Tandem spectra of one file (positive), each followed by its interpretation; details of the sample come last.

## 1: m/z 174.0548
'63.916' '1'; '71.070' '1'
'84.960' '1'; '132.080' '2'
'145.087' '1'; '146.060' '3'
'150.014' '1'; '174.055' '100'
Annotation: Ion C10H8NO2+, likely [M+H]+ of C10H7NO2; structure open. RT 117 s.

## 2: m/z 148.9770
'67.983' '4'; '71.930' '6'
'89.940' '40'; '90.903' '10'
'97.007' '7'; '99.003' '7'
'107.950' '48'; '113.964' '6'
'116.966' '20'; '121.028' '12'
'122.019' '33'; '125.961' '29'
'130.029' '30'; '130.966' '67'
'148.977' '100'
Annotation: Reads as inorganic or metal-containing ion. (p = 0.80). RT 129 s.

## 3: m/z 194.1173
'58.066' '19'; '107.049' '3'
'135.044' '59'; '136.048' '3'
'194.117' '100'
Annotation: Tentatively (4-carboxyphenyl)methyl-trimethylazanium, C[N+](C)(C)Cc1ccc(C(=O)O)cc1 (C11H16NO2, [M]+). (p = 0.58). RT 97 s.
Peaks: 194.117 = C11H16NO2+ (precursor); 135.044 = C8H7O2+ loss of C3H9N; 107.049 = C7H7O+ loss of C4H9NO; 58.066 = C3H8N+
Ranked candidates for C11H16NO2 [M]+: (4-carboxyphenyl)methyl-trimethylazanium, C[N+](C)(C)Cc1ccc(C(=O)O)cc1: 0.58; (3-carboxyphenyl)methyl-trimethylazanium, C[N+](C)(C)Cc1cccc(C(=O)O)c1: 0.06; none of these: 0.36

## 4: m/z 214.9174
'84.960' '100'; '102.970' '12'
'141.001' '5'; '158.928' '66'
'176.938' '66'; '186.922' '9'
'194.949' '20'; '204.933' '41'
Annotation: Reads as inorganic or metal-containing ion. (p = 0.80). RT 100 s.

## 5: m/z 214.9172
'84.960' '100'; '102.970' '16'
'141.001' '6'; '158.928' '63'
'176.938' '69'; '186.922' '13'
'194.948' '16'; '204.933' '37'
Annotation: Reads as inorganic or metal-containing ion. (p = 0.80). RT 68 s.

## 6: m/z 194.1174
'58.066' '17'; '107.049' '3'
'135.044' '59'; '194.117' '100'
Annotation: Tentatively (4-carboxyphenyl)methyl-trimethylazanium, C[N+](C)(C)Cc1ccc(C(=O)O)cc1 (C11H16NO2, [M]+). (p = 0.58). RT 128 s.
Peaks: 194.117 = C11H16NO2+ (precursor); 135.044 = C8H7O2+ loss of C3H9N; 107.049 = C7H7O+ loss of C4H9NO; 58.066 = C3H8N+
Ranked candidates for C11H16NO2 [M]+: (4-carboxyphenyl)methyl-trimethylazanium, C[N+](C)(C)Cc1ccc(C(=O)O)cc1: 0.58; (3-carboxyphenyl)methyl-trimethylazanium, C[N+](C)(C)Cc1cccc(C(=O)O)c1: 0.06; none of these: 0.36

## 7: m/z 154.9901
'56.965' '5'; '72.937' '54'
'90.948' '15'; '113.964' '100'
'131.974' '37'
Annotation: Reads as inorganic or metal-containing ion. (p = 0.80). RT 68 s.

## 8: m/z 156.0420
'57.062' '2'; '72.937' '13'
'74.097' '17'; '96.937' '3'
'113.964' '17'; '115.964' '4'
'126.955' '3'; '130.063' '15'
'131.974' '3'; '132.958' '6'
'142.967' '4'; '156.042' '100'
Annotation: Reads as inorganic or metal-containing ion. This scan alone may not settle the call. (p = 0.78). RT 106 s.

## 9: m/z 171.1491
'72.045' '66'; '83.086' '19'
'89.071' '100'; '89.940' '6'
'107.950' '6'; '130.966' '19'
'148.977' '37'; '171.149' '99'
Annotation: Ion C9H19N2O+, likely [M+H]+ of C9H18N2O; structure open. (p = 0.88). RT 115 s.
Peaks: 171.149 = C9H19N2O+ (precursor); 89.071 = C3H9N2O+ loss of C6H10; 83.086 = C6H11+ loss of C3H8N2O; 72.045 = C3H6NO+ loss of C6H13N
Ranked candidates for C9H18N2O [M+H]+: 3-Cyclohexyl-1,1-dimethylurea, CN(C)C(=O)NC1CCCCC1: 0.49; none of these: 0.51

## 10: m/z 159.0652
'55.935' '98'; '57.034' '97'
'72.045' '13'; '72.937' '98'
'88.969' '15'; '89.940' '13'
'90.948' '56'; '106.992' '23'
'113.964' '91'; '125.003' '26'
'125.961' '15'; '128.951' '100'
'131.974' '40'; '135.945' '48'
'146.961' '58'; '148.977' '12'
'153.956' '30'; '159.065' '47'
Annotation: Ion formula probably C7H11O4+. This scan alone may not settle the call. Much of the strong signal is not assigned to this ion. RT 103 s.

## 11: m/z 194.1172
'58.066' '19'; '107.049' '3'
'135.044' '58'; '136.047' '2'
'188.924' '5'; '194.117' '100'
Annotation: Tentatively (4-carboxyphenyl)methyl-trimethylazanium, C[N+](C)(C)Cc1ccc(C(=O)O)cc1 (C11H16NO2, [M]+). (p = 0.57). RT 66 s.
Peaks: 194.117 = C11H16NO2+ (precursor); 135.044 = C8H7O2+ loss of C3H9N; 107.049 = C7H7O+ loss of C4H9NO; 58.066 = C3H8N+
Ranked candidates for C11H16NO2 [M]+: (4-carboxyphenyl)methyl-trimethylazanium, C[N+](C)(C)Cc1ccc(C(=O)O)cc1: 0.57; (3-carboxyphenyl)methyl-trimethylazanium, C[N+](C)(C)Cc1cccc(C(=O)O)c1: 0.06; none of these: 0.37

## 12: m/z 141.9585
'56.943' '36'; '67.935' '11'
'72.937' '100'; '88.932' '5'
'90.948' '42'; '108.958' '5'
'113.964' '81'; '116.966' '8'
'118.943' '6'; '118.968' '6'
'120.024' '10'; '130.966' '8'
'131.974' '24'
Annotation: Reads as inorganic or metal-containing ion. (p = 0.80). RT 112 s.

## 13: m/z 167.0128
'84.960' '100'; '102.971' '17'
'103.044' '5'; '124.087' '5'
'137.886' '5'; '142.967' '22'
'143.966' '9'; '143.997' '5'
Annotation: Probably not a sample metabolite as such: calcium adduct ion, CaC5H7N2O2+. (p = 0.86). RT 133 s.

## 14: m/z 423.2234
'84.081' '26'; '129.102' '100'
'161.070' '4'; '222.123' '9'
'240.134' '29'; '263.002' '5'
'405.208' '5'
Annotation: Likely Glu-Lys-Phe, NCCCCC(NC(=O)C(N)CCC(=O)O)C(=O)NC(Cc1ccccc1)C(=O)O or a close isomer (C20H30N4O6, [M+H]+). Class: Polypeptides. (p = 0.74). RT 122 s.
Peaks: 240.134 = C11H18N3O3+; 222.123 = C11H16N3O2+; 161.070 = C9H9N2O+; 129.102 = C6H13N2O+; 84.081 = C5H10N+
Ranked candidates for C20H30N4O6 [M+H]+: Glu-Lys-Phe, NCCCCC(NC(=O)C(N)CCC(=O)O)C(=O)NC(Cc1ccccc1)C(=O)O: 0.74; none of these: 0.26

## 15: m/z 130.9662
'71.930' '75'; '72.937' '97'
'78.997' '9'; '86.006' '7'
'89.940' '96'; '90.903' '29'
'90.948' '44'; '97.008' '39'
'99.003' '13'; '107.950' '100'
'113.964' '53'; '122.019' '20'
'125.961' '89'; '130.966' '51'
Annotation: Probably not a sample metabolite as such: iron adduct ion, FeC2H5NO2+. (p = 0.97). RT 124 s.

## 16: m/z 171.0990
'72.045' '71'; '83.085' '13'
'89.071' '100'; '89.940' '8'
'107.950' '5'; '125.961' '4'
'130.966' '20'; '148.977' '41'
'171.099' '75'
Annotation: Formula: undetermined. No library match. RT 97 s.

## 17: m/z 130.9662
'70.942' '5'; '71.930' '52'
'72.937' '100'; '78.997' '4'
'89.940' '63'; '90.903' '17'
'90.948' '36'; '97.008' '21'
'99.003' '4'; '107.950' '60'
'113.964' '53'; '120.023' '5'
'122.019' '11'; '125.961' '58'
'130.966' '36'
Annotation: Probably not a sample metabolite as such: iron adduct ion, FeC2H5NO2+. (p = 0.97). RT 93 s.

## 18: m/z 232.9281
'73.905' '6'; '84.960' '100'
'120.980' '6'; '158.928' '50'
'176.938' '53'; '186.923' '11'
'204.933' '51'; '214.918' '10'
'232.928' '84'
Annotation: Reads as inorganic or metal-containing ion. (p = 0.80). RT 94 s.

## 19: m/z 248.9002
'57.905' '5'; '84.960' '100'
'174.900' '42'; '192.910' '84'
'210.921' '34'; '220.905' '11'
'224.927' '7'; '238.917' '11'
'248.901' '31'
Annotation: Reads as inorganic or metal-containing ion. (p = 0.80). RT 95 s.

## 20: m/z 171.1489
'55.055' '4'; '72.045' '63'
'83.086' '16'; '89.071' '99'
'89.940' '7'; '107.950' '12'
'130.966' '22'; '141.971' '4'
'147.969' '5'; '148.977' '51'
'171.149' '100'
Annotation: Tentatively 3-Cyclohexyl-1,1-dimethylurea, CN(C)C(=O)NC1CCCCC1 (C9H18N2O, [M+H]+). (p = 0.59). RT 68 s.
Peaks: 171.149 = C9H19N2O+ (precursor); 89.071 = C3H9N2O+ loss of C6H10; 83.086 = C6H11+ loss of C3H8N2O; 72.045 = C3H6NO+ loss of C6H13N; 55.055 = C4H7+
Ranked candidates for C9H18N2O [M+H]+: 3-Cyclohexyl-1,1-dimethylurea, CN(C)C(=O)NC1CCCCC1: 0.59; none of these: 0.41

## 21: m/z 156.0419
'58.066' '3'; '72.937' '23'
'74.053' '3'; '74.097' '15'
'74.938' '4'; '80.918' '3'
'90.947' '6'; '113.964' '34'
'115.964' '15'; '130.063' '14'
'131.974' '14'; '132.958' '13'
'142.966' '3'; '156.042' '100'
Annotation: Reads as inorganic or metal-containing ion. This scan alone may not settle the call. (p = 0.78). RT 76 s.

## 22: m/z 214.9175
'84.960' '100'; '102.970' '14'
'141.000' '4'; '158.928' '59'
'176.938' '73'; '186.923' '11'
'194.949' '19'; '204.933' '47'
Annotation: Reads as inorganic or metal-containing ion. (p = 0.80). RT 132 s.

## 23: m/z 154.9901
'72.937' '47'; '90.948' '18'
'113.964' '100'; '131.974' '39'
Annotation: Reads as inorganic or metal-containing ion. (p = 0.80). RT 129 s.

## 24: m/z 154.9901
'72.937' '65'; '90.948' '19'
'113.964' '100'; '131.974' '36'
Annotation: Reads as inorganic or metal-containing ion. (p = 0.80). RT 98 s.

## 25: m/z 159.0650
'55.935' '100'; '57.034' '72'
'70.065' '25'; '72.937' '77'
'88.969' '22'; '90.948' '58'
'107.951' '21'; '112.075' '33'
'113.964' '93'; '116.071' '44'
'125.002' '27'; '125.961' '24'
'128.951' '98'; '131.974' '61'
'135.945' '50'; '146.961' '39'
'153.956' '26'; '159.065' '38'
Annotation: Fragments with one fitting formula: 57.034 C3H5O+. Formula: undetermined. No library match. RT 73 s.

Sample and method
Species: Mus musculus
Mass spectrometer: Q Exactive
Preparation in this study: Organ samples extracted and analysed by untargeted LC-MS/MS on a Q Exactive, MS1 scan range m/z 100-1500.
Sex: female
Material: lung
Project: ABX 3D Mouse Plates 22-28
